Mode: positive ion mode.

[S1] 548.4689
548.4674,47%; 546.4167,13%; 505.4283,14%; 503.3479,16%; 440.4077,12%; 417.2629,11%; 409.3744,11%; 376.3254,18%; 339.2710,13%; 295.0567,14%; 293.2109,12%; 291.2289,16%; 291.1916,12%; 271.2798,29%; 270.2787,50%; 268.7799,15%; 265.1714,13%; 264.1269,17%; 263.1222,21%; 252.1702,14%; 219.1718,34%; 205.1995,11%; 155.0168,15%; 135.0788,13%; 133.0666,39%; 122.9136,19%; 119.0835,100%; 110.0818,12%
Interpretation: Ion formula probably C34H62NO4+. This scan alone may not settle the call. Much of the strong signal is not assigned to this ion. Eluted at 7.6 min.

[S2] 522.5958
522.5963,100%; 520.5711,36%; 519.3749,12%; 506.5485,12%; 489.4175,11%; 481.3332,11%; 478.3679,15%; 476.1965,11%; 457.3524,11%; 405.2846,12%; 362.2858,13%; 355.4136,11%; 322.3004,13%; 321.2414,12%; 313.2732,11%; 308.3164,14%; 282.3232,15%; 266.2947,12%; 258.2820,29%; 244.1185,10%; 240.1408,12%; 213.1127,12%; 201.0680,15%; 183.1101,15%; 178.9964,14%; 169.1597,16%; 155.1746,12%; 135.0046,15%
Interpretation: Ion formula probably C36H76N+. Much of the strong signal is not assigned to this ion. Eluted at 8.7 min.

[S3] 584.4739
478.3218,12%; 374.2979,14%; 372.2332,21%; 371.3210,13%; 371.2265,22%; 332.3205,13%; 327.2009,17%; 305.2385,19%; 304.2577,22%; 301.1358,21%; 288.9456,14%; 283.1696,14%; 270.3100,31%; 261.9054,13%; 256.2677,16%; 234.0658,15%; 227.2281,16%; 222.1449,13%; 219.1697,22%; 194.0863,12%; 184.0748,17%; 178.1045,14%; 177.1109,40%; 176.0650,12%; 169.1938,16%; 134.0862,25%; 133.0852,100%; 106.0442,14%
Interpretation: Peaks explained: 371.2265 C16H35O9+, 177.1109 C8H17O4+, 133.0852 C6H13O3+. Likely formula C30H62O9 ([M+NH4]+, ion C30H66NO9+). Eluted at 7.5 min.

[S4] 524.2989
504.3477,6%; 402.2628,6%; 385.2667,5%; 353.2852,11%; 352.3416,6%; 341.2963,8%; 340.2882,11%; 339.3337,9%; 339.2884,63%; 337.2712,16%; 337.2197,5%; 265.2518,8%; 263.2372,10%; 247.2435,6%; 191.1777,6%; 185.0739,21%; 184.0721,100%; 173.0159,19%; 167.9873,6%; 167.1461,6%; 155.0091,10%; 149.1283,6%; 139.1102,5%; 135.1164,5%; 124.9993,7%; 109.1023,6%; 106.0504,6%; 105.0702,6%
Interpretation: Assigned ions: 339.2884 C21H39O3+, 337.2712 C21H37O3+, 265.2518 C18H33O+, 263.2372 C18H31O+, 184.0721 C5H15NO4P+, 155.0091 C3H8O5P+. Likely the lipid LPS 18:1 (C24H46NO9P, [M+H]+). Eluted at 5.9 min.

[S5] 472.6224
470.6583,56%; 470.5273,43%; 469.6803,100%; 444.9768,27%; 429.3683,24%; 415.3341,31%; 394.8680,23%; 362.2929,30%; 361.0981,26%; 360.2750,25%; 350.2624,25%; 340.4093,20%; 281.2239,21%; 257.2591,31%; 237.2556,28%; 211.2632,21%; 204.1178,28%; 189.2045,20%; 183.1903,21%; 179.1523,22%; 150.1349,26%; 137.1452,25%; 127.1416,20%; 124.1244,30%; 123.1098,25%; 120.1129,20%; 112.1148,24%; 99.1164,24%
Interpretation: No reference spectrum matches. No confident formula. Small ions: 120.1129 C4H14N3O+, 99.1164 C7H15+. Eluted at 11.4 min.

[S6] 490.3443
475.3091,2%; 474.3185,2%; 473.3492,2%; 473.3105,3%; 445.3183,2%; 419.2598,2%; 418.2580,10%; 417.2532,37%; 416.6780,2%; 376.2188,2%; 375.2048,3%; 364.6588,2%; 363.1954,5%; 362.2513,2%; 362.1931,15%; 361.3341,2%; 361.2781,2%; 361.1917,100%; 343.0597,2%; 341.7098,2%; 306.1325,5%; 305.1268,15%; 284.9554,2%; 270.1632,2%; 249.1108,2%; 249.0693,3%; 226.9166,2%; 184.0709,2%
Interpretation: The ion is C31H44N3O2+. This scan alone may not settle the call. Eluted at 9.0 min.

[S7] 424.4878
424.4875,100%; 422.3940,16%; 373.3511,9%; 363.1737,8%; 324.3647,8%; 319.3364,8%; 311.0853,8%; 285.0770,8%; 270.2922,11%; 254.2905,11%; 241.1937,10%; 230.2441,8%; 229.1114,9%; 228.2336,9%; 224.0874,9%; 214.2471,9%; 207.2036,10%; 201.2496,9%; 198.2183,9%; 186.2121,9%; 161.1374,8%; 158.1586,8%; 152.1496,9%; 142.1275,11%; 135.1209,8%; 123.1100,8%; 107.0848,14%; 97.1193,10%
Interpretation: Ion formula probably C29H62N+. This scan alone may not settle the call. Eluted at 9.7 min.

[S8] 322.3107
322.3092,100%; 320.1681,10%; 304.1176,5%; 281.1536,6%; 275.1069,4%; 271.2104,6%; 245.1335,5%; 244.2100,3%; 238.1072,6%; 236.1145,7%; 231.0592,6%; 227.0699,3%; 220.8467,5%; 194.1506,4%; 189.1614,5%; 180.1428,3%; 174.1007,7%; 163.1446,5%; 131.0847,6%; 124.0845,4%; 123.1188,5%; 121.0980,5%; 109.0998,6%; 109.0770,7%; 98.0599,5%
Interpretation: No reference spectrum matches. No confident formula. Small ions: 109.0770 C6H9N2+. Eluted at 10.0 min.

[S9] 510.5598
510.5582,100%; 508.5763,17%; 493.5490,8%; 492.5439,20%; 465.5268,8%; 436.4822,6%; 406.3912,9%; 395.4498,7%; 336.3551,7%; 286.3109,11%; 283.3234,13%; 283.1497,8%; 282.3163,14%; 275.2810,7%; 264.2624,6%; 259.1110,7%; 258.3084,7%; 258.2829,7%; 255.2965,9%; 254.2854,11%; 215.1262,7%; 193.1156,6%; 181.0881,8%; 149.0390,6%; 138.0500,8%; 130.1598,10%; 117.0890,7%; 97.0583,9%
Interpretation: Ion formula probably C34H72NO+. This scan alone may not settle the call. Eluted at 8.3 min.

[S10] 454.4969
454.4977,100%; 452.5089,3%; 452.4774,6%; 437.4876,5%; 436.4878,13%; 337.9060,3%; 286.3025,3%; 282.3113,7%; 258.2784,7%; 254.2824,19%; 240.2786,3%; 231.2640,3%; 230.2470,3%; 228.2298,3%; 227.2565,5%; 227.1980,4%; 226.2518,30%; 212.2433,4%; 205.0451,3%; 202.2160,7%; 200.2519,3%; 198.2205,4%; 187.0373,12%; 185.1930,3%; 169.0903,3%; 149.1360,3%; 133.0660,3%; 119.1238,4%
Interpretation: Fragment formulas: 436.4878 C30H62N+, 258.2784 C16H36NO+, 254.2824 C17H36N+, 226.2518 C15H32N+, 202.2160 C12H28NO+, 198.2205 C13H28N+. Ion formula probably C30H64NO+. Eluted at 10.0 min.

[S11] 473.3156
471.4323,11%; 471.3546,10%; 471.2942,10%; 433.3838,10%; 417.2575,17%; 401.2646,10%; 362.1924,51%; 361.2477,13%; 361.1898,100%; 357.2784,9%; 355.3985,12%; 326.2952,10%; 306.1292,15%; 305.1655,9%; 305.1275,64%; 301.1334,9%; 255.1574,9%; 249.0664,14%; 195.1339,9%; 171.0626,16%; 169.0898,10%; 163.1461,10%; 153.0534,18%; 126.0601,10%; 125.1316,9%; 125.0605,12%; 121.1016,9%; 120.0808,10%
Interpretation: Ion formula probably C29H46O3P+. This scan alone may not settle the call. Eluted at 8.7 min.

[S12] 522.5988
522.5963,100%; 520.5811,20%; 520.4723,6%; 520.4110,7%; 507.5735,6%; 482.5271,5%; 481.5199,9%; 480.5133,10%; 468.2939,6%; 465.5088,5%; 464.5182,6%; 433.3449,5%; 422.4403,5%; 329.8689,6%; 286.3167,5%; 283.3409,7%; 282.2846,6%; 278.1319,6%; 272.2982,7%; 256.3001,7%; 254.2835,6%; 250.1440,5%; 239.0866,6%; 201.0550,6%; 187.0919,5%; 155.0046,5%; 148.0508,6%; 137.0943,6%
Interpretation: Peaks explained: 256.3001 C17H38N+, 254.2835 C17H36N+. Ion formula probably C36H76N+. Eluted at 9.1 min.

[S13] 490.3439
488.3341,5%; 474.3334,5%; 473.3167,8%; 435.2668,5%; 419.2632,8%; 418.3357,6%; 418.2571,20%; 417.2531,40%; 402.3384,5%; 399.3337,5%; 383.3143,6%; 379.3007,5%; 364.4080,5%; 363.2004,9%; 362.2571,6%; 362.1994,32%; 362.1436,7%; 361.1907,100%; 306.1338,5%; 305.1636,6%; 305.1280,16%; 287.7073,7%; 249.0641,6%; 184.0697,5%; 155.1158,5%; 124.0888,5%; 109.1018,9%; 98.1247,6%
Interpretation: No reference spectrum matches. Tentative formulas, best first: C31H44N3O2+ (67% of fragment height). Small ions: 109.1018 C8H13+. Eluted at 8.7 min.

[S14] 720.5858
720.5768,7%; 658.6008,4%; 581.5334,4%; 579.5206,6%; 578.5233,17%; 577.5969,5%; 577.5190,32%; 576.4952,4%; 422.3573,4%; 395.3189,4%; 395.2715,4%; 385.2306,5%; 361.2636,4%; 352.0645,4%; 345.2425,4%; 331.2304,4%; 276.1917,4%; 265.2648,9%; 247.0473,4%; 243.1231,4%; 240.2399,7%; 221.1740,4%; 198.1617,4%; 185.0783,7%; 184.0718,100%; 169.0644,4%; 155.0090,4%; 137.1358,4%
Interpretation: Assigned ions: 578.5233 C33H73NO4P+, 577.5190 C37H69O4+, 345.2425 C22H33O3+. Likely the lipid PC O-32:0 (C40H82NO7P, [M+H]+). Eluted at 7.1 min.

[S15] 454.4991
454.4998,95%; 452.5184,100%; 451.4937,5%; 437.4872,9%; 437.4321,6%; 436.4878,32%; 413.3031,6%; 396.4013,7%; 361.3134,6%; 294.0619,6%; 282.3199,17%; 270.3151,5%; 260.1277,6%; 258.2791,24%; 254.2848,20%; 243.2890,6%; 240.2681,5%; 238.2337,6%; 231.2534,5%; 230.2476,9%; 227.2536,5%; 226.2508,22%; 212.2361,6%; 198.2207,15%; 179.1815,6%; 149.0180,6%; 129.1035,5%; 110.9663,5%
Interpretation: Ion formula probably C30H64NO+. This scan alone may not settle the call. Eluted at 10.4 min.

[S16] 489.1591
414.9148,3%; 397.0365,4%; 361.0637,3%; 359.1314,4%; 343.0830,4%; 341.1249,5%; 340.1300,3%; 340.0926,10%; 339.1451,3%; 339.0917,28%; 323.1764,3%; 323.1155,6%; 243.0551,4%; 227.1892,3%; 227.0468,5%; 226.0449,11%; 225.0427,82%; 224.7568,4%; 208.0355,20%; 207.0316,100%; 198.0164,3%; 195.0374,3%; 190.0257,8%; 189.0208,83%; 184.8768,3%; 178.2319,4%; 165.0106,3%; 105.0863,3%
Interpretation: Reads as siloxane background ion. Eluted at 3.8 min.

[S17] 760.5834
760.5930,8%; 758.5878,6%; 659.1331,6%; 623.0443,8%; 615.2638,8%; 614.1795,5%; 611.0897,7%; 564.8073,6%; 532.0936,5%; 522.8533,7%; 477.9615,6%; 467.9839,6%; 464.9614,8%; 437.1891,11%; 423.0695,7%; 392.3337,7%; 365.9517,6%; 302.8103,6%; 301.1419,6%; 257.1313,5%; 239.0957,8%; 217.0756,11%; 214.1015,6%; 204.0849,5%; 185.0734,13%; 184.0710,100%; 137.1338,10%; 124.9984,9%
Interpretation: The ion is C42H83NO8P+. This scan alone may not settle the call. Eluted at 4.8 min.

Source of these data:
Organism listed for the study: Pseudomonas aeruginosa group
MS platform: maXis
Material: sputum culture in artificial CF medium
Setting: pH 8
Title: WinCF pH Experiments
Keywords: cystic fibrosis
